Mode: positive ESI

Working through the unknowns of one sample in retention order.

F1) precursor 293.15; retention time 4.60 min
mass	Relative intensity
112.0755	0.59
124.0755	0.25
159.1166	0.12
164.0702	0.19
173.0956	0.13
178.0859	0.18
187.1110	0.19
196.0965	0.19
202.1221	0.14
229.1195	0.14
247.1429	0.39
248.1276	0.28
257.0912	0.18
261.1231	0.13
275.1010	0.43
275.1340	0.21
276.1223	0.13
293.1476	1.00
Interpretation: Low-mass fragments fit 159.1166 C12H15+, 124.0755 C7H10NO+, 112.0755 C6H10NO+. No formula scored well. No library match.

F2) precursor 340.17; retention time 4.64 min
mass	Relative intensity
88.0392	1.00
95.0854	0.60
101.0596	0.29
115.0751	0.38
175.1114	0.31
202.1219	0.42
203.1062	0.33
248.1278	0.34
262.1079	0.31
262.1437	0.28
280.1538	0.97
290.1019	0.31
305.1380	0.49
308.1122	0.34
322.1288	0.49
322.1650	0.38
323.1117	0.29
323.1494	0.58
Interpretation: Low-mass fragments fit 115.0751 C6H11O2+, 101.0596 C5H9O2+, 95.0854 C7H11+, 88.0392 C3H6NO2+. No formula scored well. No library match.

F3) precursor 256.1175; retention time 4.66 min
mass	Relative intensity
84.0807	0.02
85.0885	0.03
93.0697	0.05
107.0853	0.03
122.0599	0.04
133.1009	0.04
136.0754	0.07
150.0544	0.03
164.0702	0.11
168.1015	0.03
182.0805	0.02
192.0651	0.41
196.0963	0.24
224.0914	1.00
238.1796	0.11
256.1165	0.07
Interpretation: Low-mass fragments fit 136.0754 C8H10NO+. No formula scored well. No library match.

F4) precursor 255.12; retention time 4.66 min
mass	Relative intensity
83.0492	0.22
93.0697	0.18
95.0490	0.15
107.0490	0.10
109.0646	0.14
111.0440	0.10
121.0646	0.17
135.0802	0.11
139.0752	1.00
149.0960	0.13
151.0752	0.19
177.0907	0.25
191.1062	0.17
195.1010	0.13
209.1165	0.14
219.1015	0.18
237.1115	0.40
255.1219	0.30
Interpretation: Low-mass fragments fit 93.0697 C7H9+, 83.0492 C5H7O+. No formula scored well. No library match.

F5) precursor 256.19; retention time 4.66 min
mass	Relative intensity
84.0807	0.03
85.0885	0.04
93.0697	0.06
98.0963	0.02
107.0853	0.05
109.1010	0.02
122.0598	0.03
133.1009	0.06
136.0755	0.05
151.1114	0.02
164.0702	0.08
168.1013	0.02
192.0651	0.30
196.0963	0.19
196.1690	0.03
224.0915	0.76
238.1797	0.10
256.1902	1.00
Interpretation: Low-mass fragments fit 107.0853 C8H11+, 93.0697 C7H9+. No formula scored well. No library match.

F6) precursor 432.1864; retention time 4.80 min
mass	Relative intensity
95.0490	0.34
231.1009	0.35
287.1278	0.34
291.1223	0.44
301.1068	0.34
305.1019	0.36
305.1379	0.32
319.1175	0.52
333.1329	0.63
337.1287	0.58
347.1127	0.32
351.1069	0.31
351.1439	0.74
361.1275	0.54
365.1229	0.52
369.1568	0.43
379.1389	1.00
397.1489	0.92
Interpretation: Low-mass fragments fit 95.0490 C6H7O+. No formula scored well. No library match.

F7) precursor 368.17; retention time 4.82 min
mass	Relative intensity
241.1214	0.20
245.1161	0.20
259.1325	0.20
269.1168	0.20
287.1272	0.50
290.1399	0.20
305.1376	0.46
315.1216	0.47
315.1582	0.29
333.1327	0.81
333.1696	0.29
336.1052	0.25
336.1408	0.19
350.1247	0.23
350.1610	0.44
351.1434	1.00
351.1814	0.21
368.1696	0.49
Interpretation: No formula scored well. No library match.

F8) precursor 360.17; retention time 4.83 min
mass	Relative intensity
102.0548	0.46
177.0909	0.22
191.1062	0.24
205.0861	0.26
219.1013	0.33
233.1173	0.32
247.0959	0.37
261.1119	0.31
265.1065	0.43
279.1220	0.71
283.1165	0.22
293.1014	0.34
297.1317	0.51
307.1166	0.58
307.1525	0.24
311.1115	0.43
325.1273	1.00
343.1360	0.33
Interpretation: Low-mass fragments fit 102.0548 C4H8NO2+. No formula scored well. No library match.

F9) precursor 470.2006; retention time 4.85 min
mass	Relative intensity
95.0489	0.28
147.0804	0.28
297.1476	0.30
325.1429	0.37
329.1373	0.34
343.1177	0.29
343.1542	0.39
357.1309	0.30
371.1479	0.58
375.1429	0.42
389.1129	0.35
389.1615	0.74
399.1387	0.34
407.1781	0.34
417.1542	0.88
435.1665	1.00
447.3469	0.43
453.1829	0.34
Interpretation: Low-mass fragments fit 95.0489 C6H7O+. No formula scored well. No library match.

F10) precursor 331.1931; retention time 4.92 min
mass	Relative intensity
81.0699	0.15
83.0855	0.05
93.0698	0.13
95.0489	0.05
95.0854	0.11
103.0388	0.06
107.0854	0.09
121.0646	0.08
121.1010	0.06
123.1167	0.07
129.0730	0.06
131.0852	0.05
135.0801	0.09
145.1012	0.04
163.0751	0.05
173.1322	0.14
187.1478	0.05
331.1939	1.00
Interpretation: Low-mass fragments fit 173.1322 C13H17+, 131.0852 C10H11+, 123.1167 C9H15+, 121.1010 C9H13+, 121.0646 C8H9O+, 107.0854 C8H11+, 103.0388 C4H7O3+, 95.0854 C7H11+, 95.0489 C6H7O+, 93.0698 C7H9+, 83.0855 C6H11+, 81.0699 C6H9+. No formula scored well. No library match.

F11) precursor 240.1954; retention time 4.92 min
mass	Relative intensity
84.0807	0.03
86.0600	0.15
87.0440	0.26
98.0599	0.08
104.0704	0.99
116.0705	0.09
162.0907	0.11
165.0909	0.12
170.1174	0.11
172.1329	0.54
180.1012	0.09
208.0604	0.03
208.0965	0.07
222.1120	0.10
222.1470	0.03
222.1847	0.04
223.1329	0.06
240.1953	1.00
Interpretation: Low-mass fragments fit 172.1329 C9H18NO2+, 170.1174 C9H16NO2+, 116.0705 C5H10NO2+, 104.0704 C4H10NO2+, 98.0599 C5H8NO+, 87.0440 C4H7O2+, 86.0600 C4H8NO+. No formula scored well. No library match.

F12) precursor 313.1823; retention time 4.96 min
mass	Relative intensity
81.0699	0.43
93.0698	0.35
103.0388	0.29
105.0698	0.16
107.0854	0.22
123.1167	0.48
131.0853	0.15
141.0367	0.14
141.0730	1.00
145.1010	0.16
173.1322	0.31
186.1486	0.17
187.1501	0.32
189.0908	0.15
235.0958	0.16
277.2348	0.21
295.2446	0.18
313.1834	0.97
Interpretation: Low-mass fragments fit 123.1167 C9H15+, 107.0854 C8H11+, 105.0698 C8H9+, 103.0388 C4H7O3+, 93.0698 C7H9+, 81.0699 C6H9+. No formula scored well. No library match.

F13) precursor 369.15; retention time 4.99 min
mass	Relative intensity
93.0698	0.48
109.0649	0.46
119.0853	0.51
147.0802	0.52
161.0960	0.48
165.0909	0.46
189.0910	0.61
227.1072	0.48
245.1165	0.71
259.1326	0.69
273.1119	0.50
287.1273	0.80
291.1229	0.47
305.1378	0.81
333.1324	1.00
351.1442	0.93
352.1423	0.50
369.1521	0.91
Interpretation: Likely calcium adduct ion: CaC13H31NO6S+. Confidence 0.67.

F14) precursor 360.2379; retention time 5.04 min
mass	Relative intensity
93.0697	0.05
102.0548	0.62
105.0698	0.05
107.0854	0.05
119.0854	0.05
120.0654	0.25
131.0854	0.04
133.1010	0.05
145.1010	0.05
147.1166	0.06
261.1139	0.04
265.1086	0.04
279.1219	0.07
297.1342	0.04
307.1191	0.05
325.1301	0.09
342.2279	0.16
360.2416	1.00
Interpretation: Low-mass fragments fit 147.1166 C11H15+, 131.0854 C10H11+, 120.0654 C4H10NO3+, 119.0854 C9H11+, 107.0854 C8H11+, 105.0698 C8H9+, 102.0548 C4H8NO2+, 93.0697 C7H9+. No formula scored well. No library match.

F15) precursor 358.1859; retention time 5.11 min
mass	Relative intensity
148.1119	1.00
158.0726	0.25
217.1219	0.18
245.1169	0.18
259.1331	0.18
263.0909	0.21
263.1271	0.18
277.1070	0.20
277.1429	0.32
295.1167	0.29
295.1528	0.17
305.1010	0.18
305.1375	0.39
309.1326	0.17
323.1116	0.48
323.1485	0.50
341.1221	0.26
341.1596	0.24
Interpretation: Low-mass fragments fit 148.1119 C10H14N+. No formula scored well. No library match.

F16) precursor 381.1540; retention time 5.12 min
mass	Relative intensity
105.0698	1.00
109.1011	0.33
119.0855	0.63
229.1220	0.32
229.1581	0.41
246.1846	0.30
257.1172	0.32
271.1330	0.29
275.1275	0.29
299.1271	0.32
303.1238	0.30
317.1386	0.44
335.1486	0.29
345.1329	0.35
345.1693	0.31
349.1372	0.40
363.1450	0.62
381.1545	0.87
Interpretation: Low-mass fragments fit 119.0855 C9H11+, 109.1011 C8H13+, 105.0698 C8H9+. No formula scored well. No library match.

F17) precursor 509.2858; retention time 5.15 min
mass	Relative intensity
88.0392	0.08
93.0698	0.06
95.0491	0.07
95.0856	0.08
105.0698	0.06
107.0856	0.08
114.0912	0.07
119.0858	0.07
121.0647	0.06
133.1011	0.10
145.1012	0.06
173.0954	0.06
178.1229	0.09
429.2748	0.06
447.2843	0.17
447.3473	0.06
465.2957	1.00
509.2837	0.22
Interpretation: Low-mass fragments fit 121.0647 C8H9O+, 119.0858 C9H11+, 114.0912 C6H12NO+, 107.0856 C8H11+, 105.0698 C8H9+, 95.0856 C7H11+, 95.0491 C6H7O+, 93.0698 C7H9+, 88.0392 C3H6NO2+. No formula scored well. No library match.

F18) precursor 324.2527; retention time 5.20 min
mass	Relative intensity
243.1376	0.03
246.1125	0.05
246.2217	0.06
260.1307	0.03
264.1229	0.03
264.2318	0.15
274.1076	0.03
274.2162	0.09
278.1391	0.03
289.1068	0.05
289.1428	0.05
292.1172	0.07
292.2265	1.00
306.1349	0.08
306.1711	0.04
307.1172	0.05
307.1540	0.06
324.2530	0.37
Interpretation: No formula scored well. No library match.

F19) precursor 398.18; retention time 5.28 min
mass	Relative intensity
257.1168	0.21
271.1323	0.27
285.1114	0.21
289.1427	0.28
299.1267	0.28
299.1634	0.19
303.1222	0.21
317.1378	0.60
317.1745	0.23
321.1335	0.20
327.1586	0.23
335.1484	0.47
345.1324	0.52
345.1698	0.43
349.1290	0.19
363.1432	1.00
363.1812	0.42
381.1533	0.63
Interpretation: No formula scored well. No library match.

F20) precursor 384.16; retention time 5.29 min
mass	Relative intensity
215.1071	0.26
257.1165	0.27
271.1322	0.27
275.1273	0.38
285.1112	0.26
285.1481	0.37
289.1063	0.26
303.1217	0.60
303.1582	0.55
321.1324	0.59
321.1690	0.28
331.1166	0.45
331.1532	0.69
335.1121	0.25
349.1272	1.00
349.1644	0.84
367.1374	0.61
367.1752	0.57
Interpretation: Likely calcium adduct ion: CaC13H32N2O6S+. Confidence 0.72.

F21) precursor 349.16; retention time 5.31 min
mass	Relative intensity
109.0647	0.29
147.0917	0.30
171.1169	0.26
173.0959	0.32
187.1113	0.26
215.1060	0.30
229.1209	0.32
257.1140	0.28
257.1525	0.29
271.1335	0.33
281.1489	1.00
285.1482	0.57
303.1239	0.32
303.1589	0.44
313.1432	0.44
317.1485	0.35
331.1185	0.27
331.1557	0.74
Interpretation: Low-mass fragments fit 171.1169 C13H15+, 147.0917 C9H11N2+, 109.0647 C7H9O+. No formula scored well. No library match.

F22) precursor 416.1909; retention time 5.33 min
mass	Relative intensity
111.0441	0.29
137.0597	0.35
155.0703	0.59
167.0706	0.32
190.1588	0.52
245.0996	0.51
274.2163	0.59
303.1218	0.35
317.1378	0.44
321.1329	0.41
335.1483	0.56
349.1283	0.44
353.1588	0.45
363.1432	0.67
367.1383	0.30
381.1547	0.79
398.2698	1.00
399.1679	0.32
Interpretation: Low-mass fragments fit 167.0706 C9H11O3+, 155.0703 C8H11O3+, 137.0597 C8H9O2+, 111.0441 C6H7O2+. No formula scored well. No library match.

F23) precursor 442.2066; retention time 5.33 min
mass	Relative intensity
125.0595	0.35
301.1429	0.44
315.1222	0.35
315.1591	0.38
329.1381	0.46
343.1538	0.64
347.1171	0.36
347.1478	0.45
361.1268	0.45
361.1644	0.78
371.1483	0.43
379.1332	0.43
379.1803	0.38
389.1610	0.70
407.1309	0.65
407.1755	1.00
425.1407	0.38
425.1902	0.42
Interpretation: Low-mass fragments fit 125.0595 C7H9O2+. No formula scored well. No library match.

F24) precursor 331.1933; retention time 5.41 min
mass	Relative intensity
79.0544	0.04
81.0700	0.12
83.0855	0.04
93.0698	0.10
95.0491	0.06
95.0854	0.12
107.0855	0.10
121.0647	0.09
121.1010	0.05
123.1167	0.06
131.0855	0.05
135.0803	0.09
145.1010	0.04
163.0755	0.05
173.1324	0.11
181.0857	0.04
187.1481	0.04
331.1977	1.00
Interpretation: Low-mass fragments fit 173.1324 C13H17+, 131.0855 C10H11+, 123.1167 C9H15+, 121.1010 C9H13+, 121.0647 C8H9O+, 107.0855 C8H11+, 95.0854 C7H11+, 95.0491 C6H7O+, 93.0698 C7H9+, 83.0855 C6H11+, 81.0700 C6H9+, 79.0544 C6H7+. No formula scored well. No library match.

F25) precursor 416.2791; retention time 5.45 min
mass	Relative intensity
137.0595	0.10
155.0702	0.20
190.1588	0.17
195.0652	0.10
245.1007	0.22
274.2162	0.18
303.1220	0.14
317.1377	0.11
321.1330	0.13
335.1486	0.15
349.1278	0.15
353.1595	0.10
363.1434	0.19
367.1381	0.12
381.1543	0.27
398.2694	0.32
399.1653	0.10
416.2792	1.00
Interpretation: Low-mass fragments fit 155.0702 C8H11O3+. No formula scored well. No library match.
